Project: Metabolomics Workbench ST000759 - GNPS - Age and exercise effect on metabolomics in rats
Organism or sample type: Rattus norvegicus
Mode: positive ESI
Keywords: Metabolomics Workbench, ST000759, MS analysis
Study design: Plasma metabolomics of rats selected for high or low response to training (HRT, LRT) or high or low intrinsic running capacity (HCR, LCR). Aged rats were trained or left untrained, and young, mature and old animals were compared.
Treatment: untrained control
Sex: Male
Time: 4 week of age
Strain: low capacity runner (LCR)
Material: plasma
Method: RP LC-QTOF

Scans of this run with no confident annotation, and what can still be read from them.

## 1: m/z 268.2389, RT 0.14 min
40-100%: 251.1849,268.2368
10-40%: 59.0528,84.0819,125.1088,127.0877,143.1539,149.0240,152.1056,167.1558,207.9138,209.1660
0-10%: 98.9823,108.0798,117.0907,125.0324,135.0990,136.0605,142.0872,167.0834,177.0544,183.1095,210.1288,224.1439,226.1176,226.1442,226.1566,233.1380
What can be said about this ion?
Neutral losses: C3H9N to 209.1660. Low-mass fragments fit 143.1539 C8H19N2+, 127.0877 C6H11N2O+, 84.0819 C5H10N+. No formula scored well. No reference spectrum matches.

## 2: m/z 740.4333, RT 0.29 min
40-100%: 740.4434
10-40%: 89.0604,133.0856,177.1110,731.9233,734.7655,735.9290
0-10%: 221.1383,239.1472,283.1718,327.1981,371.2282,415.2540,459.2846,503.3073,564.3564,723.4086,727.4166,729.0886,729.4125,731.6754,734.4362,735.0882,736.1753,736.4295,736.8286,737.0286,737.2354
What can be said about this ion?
Neutral losses: NH3 to 723.4086. Low-mass fragments fit 89.0604 C4H9O2+. No formula scored well. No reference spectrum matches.

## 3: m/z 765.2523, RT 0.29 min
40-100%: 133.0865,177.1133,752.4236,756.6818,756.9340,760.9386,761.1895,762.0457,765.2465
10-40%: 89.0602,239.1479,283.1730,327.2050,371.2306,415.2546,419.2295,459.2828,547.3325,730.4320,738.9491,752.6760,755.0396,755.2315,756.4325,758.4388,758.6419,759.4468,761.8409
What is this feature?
Low-mass fragments fit 133.0865 C6H13O3+, 89.0602 C4H9O2+. No formula scored well. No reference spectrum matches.

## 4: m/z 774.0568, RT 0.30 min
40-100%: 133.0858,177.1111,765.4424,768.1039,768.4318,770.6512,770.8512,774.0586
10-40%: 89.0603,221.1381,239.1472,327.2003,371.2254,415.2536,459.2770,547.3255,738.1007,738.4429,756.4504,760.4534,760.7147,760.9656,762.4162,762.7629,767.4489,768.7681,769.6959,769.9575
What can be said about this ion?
Low-mass fragments fit 89.0603 C4H9O2+. No formula scored well. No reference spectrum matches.

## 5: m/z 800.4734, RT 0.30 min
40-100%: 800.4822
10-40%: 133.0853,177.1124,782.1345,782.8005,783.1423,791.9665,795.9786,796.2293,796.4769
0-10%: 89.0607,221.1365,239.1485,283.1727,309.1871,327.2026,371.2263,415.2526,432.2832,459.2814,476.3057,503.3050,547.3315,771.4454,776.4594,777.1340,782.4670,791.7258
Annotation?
Neutral losses: H2O to 782.4670. Low-mass fragments fit 89.0607 C4H9O2+. No formula scored well. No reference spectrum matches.

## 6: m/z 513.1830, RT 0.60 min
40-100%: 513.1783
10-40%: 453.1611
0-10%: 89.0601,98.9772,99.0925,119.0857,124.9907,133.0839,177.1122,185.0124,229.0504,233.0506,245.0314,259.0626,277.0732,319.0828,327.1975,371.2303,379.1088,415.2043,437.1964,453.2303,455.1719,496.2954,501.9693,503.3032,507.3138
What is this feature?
Neutral losses: C2H4O2 to 453.1611. Low-mass fragments fit 119.0857 C9H11+, 99.0925 C5H11N2+. No formula scored well. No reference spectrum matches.

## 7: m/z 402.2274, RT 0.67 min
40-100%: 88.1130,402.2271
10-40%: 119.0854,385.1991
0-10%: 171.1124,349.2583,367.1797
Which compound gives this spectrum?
Low-mass fragments fit 119.0854 C9H11+, 88.1130 C5H14N+. No formula scored well. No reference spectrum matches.

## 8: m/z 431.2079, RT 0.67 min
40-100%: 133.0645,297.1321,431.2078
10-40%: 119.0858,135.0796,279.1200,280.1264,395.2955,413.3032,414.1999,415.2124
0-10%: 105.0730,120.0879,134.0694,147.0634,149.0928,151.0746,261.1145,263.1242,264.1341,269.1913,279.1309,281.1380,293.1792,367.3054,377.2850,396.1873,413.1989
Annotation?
Ion formula probably C24H31O7+. A better scan would help confirm this. (p = 0.65).
Annotated peaks: m/z 119.0858 C9H11+ | m/z 133.0645 C9H9O+ | m/z 269.1913 C19H25O+ loss of C5H6O6 | m/z 280.1264 C22H16+• | m/z 281.1380 C15H21O5+ loss of C9H10O2 | m/z 297.1321 C15H21O6+ loss of C9H10O | m/z 413.1989 C24H29O6+ loss of H2O | m/z 431.2078 precursor

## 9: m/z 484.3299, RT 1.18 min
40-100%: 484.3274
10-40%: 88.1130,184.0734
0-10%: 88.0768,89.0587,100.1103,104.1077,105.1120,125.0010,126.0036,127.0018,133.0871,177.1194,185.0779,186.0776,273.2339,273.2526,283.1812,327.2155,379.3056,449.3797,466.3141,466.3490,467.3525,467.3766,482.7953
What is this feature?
Low-mass fragments fit 133.0871 C6H13O3+, 104.1077 C5H14NO+, 88.1130 C5H14N+. No formula scored well. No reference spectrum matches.

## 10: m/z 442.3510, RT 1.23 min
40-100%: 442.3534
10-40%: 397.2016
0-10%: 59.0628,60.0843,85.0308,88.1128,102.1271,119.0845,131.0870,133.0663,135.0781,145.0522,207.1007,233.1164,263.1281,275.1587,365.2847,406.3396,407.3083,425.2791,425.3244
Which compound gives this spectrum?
Neutral losses: NH3 to 425.3244. Low-mass fragments fit 102.1271 C6H16N+, 88.1128 C5H14N+. No formula scored well. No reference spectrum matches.

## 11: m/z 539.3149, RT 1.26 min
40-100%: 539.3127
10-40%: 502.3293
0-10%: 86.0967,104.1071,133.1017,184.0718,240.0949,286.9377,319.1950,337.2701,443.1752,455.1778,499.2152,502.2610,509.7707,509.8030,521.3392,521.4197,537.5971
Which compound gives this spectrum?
Low-mass fragments fit 104.1071 C5H14NO+, 86.0967 C5H12N+. No formula scored well. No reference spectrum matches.

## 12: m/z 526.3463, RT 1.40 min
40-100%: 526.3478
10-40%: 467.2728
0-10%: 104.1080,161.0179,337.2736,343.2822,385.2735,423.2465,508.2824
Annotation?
Neutral losses: C3H9N to 467.2728. Low-mass fragments fit 104.1080 C5H14NO+. No formula scored well. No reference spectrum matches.

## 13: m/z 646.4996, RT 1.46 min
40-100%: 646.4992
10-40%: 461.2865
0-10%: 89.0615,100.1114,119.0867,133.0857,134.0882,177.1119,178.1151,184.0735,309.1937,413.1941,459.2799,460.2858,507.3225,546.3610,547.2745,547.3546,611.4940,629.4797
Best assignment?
Ion formula probably C32H70NO11+. What was isolated is the M+2 isotope of that ion.

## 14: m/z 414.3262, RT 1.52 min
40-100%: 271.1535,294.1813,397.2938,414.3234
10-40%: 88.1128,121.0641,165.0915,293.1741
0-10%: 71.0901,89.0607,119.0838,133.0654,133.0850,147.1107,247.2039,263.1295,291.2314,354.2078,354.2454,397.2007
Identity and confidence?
Low-mass fragments fit 89.0607 C4H9O2+, 88.1128 C5H14N+. No formula scored well. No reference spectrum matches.

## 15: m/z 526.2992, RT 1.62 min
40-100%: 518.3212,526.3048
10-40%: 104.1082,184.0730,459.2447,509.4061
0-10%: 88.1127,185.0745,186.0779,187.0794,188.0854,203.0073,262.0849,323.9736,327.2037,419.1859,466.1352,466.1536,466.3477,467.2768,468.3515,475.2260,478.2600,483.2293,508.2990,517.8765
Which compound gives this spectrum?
Low-mass fragments fit 104.1082 C5H14NO+, 88.1127 C5H14N+. No formula scored well. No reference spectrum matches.

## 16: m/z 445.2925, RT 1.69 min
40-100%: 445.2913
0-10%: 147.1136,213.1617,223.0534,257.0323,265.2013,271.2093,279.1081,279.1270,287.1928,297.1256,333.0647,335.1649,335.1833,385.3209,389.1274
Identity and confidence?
The ion is C22H46KO6+. This ion alone may not settle the call.

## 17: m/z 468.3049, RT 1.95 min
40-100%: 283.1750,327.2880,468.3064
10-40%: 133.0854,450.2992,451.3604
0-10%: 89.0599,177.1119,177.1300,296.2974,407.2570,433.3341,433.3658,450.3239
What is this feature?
The ion is C22H47NO7P+.

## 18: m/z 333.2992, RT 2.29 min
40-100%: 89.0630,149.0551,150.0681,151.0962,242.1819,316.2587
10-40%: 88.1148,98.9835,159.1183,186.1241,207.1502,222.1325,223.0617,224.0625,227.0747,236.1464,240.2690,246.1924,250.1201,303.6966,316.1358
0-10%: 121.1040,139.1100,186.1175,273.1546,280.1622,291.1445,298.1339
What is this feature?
The ion is C19H41O4+. A better scan would help confirm this.

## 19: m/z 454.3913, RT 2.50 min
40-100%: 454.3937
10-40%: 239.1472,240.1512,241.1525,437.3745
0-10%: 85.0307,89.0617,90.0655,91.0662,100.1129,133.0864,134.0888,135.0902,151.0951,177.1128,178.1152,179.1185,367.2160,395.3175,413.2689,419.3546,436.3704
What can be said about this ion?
Ion formula probably C24H54NO6+. What was isolated is the M+2 isotope of that ion.
